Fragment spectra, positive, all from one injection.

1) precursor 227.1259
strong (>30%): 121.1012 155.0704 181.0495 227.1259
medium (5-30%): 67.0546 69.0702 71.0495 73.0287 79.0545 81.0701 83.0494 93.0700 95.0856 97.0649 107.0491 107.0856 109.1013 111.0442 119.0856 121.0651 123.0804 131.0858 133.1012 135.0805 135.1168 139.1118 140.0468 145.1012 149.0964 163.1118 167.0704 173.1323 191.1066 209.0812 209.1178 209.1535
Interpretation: Likely formula C12H18O4 ([M+H]+, ion C12H19O4+). A better scan would help confirm this. It comes off at 2.4 min.
Possible structures for C12H18O4 [M+H]+ (probability): 11% C#CCOC(=O)CCCCCCCC(=O)O (in silico) | 89% other
Peak formulas, by exact mass: 67.0546 C5H7+ (C7H12O4 lost) | 69.0702 C5H9+ (C7H10O4 lost) | 71.0495 C4H7O+ (C8H12O3 lost) | 73.0287 C3H5O2+ (C9H14O2 lost) | 79.0545 C6H7+ (C6H12O4 lost) | 81.0701 C6H9+ (C6H10O4 lost) | 83.0494 C5H7O+ (C7H12O3 lost) | 93.0700 C7H9+ (C5H10O4 lost) | 95.0856 C7H11+ (C5H8O4 lost) | 97.0649 C6H9O+ (C6H10O3 lost) | 107.0491 C7H7O+ (C5H12O3 lost) | 107.0856 C8H11+ (C4H8O4 lost) | 109.1013 C8H13+ (C4H6O4 lost) | 111.0442 C6H7O2+ (C6H12O2 lost) | 119.0856 C9H11+ (C3H8O4 lost) | 121.0651 C8H9O+ (C4H10O3 lost) | 123.0804 C8H11O+ (C4H8O3 lost) | 131.0858 C10H11+ (C2H8O4 lost) | 135.0805 C9H11O+ (C3H8O3 lost) | 135.1168 C10H15+ (C2H4O4 lost) | 139.1118 C9H15O+ (C3H4O3 lost) | 145.1012 C11H13+ (CH6O4 lost) | 149.0964 C10H13O+ (C2H6O3 lost) | 155.0704 C8H11O3+ (C4H8O lost) | 163.1118 C11H15O+ (CH2O2 + H2O lost) | 167.0704 C9H11O3+ (C3H8O lost) | 191.1066 C12H15O2+ (2 H2O lost) | 209.1178 C12H17O3+ (H2O lost) | 227.1259 precursor

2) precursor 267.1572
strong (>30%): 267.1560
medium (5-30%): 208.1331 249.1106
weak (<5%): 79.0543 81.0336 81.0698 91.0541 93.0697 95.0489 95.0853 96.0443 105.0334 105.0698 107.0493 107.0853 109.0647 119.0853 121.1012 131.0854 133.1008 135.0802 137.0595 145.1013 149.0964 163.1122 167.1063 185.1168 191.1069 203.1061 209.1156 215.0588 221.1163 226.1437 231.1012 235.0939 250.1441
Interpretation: Precursor loses C2H6O to 221.1163. Fragments with one fitting formula: 145.1013 C11H13+, 131.0854 C10H11+, 119.0853 C9H11+, 107.0853 C8H11+, 105.0698 C8H9+, 95.0853 C7H11+, 93.0697 C7H9+, 91.0541 C7H7+, 81.0698 C6H9+, 79.0543 C6H7+. Commonly read as 91.0541 (benzyl or tropylium), though other structures fit. Formula: undetermined. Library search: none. It comes off at 2.4 min.

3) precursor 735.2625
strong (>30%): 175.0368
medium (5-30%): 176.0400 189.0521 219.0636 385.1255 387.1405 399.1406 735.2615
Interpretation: Best ion formula, uncertain: C37H44NaO14+. It comes off at 2.4 min.
Possible structures for C37H44O14 [M+Na]+ (probability): 13% COc1cc(C(O)C(CO)Oc2ccc(C(O)C(CO)Oc3ccc(C(O)C(CO)c4ccc(O)c(OC)c4)cc3OC)cc2OC)ccc1O | 87% other
Peak formulas, by exact mass: 175.0368 C8H8NaO3+ | 189.0521 C9H10NaO3+ | 735.2615 precursor

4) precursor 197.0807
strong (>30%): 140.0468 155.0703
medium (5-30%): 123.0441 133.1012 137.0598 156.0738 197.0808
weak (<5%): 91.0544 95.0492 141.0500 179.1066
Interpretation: [M+H]+ of C10H12O4; best candidate, uncertain: 3',5'-Dimethoxy-4'-hydroxyacetophenone, COc1cc(C(C)=O)cc(OC)c1O. Class: Organooxygen compounds. It comes off at 2.4 min.
Possible structures for C10H12O4 [M+H]+ (probability): 53% 3',5'-Dimethoxy-4'-hydroxyacetophenone, COc1cc(C(C)=O)cc(OC)c1O | 3% 1-(3-hydroxy-4,5-dimethoxyphenyl)ethanone, COc1cc(C(C)=O)cc(O)c1OC | 44% other
Peak formulas, by exact mass: 91.0544 C7H7+ (C3H6O4 lost) | 95.0492 C6H7O+ (C4H6O3 lost) | 123.0441 C7H7O2+ (C3H6O2 lost) | 137.0598 C8H9O2+ (C2H4O2 lost) | 155.0703 C8H11O3+ (C2H2O lost) | 197.0808 precursor

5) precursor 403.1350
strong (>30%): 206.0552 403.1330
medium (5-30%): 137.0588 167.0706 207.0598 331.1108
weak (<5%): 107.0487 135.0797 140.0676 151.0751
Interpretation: Tentatively COc1cc(C(O)C(CO)Oc2c(OC)cc(CO)cc2OC)ccc1O or a related isomer (C19H24O8, [M+Na]+). Class: Dibenzylbutane lignans. It comes off at 2.4 min.
Possible structures for C19H24O8 [M+Na]+ (probability): 39% COc1cc(C(O)C(CO)Oc2c(OC)cc(CO)cc2OC)ccc1O | 61% other
Peak formulas, by exact mass: 107.0487 C7H7O+ | 135.0797 C9H11O+ | 137.0588 C8H9O2+ | 151.0751 C9H11O2+ | 167.0706 C9H11O3+ | 403.1330 precursor

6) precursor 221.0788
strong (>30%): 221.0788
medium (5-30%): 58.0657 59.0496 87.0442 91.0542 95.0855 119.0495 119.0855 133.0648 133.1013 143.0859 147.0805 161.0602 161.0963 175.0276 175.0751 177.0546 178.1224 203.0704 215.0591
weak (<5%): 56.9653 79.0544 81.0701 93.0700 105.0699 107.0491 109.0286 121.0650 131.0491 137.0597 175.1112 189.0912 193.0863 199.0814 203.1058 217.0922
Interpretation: Likely formula C10H14O4 ([M+Na]+, ion C10H14NaO4+). This ion alone may not settle the call. It comes off at 2.4 min.
Peak formulas, by exact mass: 59.0496 C3H7O+ (C7H7NaO3 lost) | 79.0544 C6H7+ (C4H7NaO4 lost) | 81.0701 C6H9+ (C4H5NaO4 lost) | 87.0442 C4H7O2+ (C6H7NaO2 lost) | 91.0542 C7H7+ (C3H7NaO4 lost) | 93.0700 C7H9+ (C3H5NaO4 lost) | 95.0855 C7H11+ (C3H3NaO4 lost) | 105.0699 C8H9+ (C2H5NaO4 lost) | 107.0491 C7H7O+ (C3H7NaO3 lost) | 109.0286 C6H5O2+ (C4H9NaO2 lost) | 119.0495 C8H7O+ (C2H7NaO3 lost) | 119.0855 C9H11+ (CH3NaO4 lost) | 121.0650 C8H9O+ (C2H5NaO3 lost) | 131.0491 C9H7O+ (CH7NaO3 lost) | 133.0648 C9H9O+ (CH5NaO3 lost) | 137.0597 C8H9O2+ (C2H5NaO2 lost) | 147.0805 C10H11O+ (H3NaO3 lost) | 161.0602 C10H9O2+ (H5NaO2 lost) | 221.0788 precursor

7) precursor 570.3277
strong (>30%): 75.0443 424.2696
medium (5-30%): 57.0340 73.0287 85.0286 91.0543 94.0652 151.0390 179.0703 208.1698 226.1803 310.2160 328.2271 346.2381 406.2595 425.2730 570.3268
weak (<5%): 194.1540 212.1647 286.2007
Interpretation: Likely formula C29H47NO10 ([M+H]+, ion C29H48NO10+). It comes off at 2.4 min.
Peak formulas, by exact mass: 57.0340 C3H5O+ | 73.0287 C3H5O2+ | 75.0443 C3H7O2+ | 85.0286 C4H5O2+ | 91.0543 C7H7+ | 94.0652 C6H8N+ | 151.0390 C8H7O3+ | 179.0703 C10H11O3+ | 194.1540 C12H20NO+ | 208.1698 C13H22NO+ | 212.1647 C12H22NO2+ | 226.1803 C13H24NO2+ | 286.2007 C15H28NO4+ | 310.2160 C21H28NO+ | 328.2271 C21H30NO2+ | 346.2381 C21H32NO3+ | 406.2595 C23H36NO5+ (C6H12O5 lost) | 424.2696 C23H38NO6+ (C6H10O4 lost) | 570.3268 precursor

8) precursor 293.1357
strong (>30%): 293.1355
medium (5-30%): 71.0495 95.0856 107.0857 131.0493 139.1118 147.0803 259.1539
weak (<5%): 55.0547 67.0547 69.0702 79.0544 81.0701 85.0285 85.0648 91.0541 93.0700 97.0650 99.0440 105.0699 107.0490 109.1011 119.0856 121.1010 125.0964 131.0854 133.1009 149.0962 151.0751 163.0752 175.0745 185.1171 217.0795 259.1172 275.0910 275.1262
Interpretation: Best ion formula, uncertain: C14H22NaO5+. This ion alone may not settle the call. It comes off at 2.4 min.
Peak formulas, by exact mass: 55.0547 C4H7+ | 67.0547 C5H7+ | 69.0702 C5H9+ | 71.0495 C4H7O+ | 79.0544 C6H7+ | 81.0701 C6H9+ | 85.0285 C4H5O2+ | 85.0648 C5H9O+ | 91.0541 C7H7+ | 93.0700 C7H9+ | 95.0856 C7H11+ (C7H11NaO5 lost) | 97.0650 C6H9O+ (C8H13NaO4 lost) | 99.0440 C5H7O2+ (C9H15NaO3 lost) | 105.0699 C8H9+ (C6H13NaO5 lost) | 107.0490 C7H7O+ (C7H15NaO4 lost) | 107.0857 C8H11+ (C6H11NaO5 lost) | 109.1011 C8H13+ (C6H9NaO5 lost) | 119.0856 C9H11+ (C5H11NaO5 lost) | 125.0964 C8H13O+ (C6H9NaO4 lost) | 131.0493 C9H7O+ (C5H15NaO4 lost) | 131.0854 C10H11+ (C4H11NaO5 lost) | 139.1118 C9H15O+ (C5H7NaO4 lost) | 147.0803 C10H11O+ (C4H11NaO4 lost) | 149.0962 C10H13O+ (C4H9NaO4 lost) | 151.0751 C9H11O2+ (C5H11NaO3 lost) | 163.0752 C10H11O2+ (C4H11NaO3 lost) | 175.0745 C11H11O2+ (C3H11NaO3 lost) | 185.1171 C10H17O3+ (C4H5NaO2 lost) | 275.1262 C14H20NaO4+ (H2O lost) | 293.1355 precursor

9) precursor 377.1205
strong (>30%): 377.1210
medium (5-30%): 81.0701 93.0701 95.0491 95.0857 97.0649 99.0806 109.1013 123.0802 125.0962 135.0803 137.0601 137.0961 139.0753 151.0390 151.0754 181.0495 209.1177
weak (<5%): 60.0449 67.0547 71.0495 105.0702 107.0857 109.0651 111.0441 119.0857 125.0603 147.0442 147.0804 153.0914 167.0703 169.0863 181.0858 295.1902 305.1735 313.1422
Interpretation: Fragments with one fitting formula: 119.0857 C9H11+, 109.1013 C8H13+, 107.0857 C8H11+, 105.0702 C8H9+, 95.0857 C7H11+, 93.0701 C7H9+, 81.0701 C6H9+, 67.0547 C5H7+, 60.0449 C2H6NO+. Formula: undetermined. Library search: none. It comes off at 2.4 min.

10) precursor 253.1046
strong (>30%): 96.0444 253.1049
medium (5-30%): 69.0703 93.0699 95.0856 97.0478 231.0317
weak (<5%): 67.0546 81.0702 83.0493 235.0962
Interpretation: Best ion formula, uncertain: C9H13N6O3+. It comes off at 2.4 min.
Peak formulas, by exact mass: 67.0546 C5H7+ (C4H6N6O3 lost) | 69.0703 C5H9+ (C4H4N6O3 lost) | 83.0493 C5H7O+ (C4H6N6O2 lost) | 96.0444 C5H6NO+ (C4H7N5O2 lost) | 253.1049 precursor

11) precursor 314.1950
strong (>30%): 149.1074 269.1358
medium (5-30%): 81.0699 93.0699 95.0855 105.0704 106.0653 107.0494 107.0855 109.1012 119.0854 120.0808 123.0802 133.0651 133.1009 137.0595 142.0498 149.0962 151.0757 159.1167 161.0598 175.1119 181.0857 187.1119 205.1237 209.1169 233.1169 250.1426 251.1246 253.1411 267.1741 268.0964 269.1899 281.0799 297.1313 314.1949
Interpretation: Fragments with one fitting formula: 159.1167 C12H15+, 142.0498 C6H8NO3+, 120.0808 C8H10N+, 119.0854 C9H11+, 109.1012 C8H13+, 107.0855 C8H11+, 106.0653 C7H8N+, 105.0704 C8H9+, 95.0855 C7H11+, 93.0699 C7H9+, 81.0699 C6H9+. Commonly read as 120.0808 (phenylalanine immonium), though other structures fit. Formula: undetermined. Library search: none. It comes off at 2.4 min.

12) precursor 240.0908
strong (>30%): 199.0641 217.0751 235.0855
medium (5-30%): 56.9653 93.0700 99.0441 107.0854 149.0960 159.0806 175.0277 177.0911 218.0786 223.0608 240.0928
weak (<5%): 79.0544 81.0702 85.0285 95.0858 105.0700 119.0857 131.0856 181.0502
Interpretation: Reads as metal adduct ion. It comes off at 2.4 min.

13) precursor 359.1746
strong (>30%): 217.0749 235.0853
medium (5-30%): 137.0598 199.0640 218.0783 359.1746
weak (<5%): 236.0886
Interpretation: Reads as metal adduct ion. It comes off at 2.4 min.

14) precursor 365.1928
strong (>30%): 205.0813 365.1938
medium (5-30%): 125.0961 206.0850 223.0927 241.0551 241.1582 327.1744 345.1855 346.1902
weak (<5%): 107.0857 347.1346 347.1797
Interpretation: Best ion formula, uncertain: C20H29O6+. A better scan would help confirm this. Some main peaks are unassigned, so the spectrum may be mixed. It comes off at 2.3 min.

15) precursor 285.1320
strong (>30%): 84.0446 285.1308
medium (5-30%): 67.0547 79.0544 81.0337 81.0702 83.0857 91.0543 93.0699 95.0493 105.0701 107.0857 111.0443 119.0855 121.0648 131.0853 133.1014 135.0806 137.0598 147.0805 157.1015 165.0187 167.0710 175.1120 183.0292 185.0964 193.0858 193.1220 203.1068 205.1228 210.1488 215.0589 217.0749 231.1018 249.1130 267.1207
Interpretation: Best ion formula, uncertain: C14H21O6+. It comes off at 2.4 min.
Peak formulas, by exact mass: 67.0547 C5H7+ | 79.0544 C6H7+ | 81.0337 C5H5O+ | 81.0702 C6H9+ | 83.0857 C6H11+ | 91.0543 C7H7+ (C7H14O6 lost) | 93.0699 C7H9+ (C7H12O6 lost) | 95.0493 C6H7O+ (C8H14O5 lost) | 105.0701 C8H9+ (C6H12O6 lost) | 107.0857 C8H11+ (C6H10O6 lost) | 111.0443 C6H7O2+ (C8H14O4 lost) | 119.0855 C9H11+ (C5H10O6 lost) | 121.0648 C8H9O+ (C6H12O5 lost) | 131.0853 C10H11+ (C4H10O6 lost) | 135.0806 C9H11O+ (C5H10O5 lost) | 137.0598 C8H9O2+ (C6H12O4 lost) | 147.0805 C10H11O+ (C4H10O5 lost) | 157.1015 C12H13+ (C2H8O6 lost) | 167.0710 C9H11O3+ (C5H10O3 lost) | 175.1120 C12H15O+ (C2H6O5 lost) | 183.0292 C8H7O5+ (C6H14O lost) | 185.0964 C13H13O+ (CH8O5 lost) | 193.0858 C11H13O3+ (C3H8O3 lost) | 193.1220 C12H17O2+ (C2H4O4 lost) | 203.1068 C13H15O2+ (CH6O4 lost) | 205.1228 C13H17O2+ (CH4O4 lost) | 231.1018 C14H15O3+ (3 H2O lost) | 249.1130 C14H17O4+ (2 H2O lost) | 267.1207 C14H19O5+ (H2O lost) | 285.1308 precursor

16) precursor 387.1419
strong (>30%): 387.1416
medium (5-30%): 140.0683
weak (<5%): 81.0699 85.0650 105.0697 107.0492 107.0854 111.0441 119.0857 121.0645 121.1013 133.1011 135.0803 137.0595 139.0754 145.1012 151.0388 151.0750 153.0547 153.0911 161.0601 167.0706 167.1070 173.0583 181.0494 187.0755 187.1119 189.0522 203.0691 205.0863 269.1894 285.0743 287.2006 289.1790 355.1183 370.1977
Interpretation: Likely formula C19H24O7 ([M+Na]+, ion C19H24NaO7+). This ion alone may not settle the call. It comes off at 2.5 min.
Peak formulas, by exact mass: 81.0699 C6H9+ | 85.0650 C5H9O+ | 105.0697 C8H9+ | 107.0492 C7H7O+ | 107.0854 C8H11+ | 111.0441 C6H7O2+ | 119.0857 C9H11+ | 121.0645 C8H9O+ | 135.0803 C9H11O+ | 137.0595 C8H9O2+ | 139.0754 C8H11O2+ | 145.1012 C11H13+ | 151.0388 C8H7O3+ | 151.0750 C9H11O2+ | 153.0547 C8H9O3+ | 153.0911 C9H13O2+ | 161.0601 C10H9O2+ | 167.0706 C9H11O3+ | 167.1070 C10H15O2+ | 181.0494 C9H9O4+ | 187.0755 C12H11O2+ | 187.1119 C13H15O+ | 189.0522 C9H10NaO3+ (C10H14O4 lost) | 205.0863 C12H13O3+ (C7H11NaO4 lost) | 387.1416 precursor

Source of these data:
Organism or sample type: Mus musculus
MS platform: Q Exactive
Study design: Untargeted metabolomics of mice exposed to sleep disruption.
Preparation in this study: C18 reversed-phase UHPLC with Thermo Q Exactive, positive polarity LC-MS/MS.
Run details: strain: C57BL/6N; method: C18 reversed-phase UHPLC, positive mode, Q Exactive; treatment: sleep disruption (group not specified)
Title: ONR MouseStudy
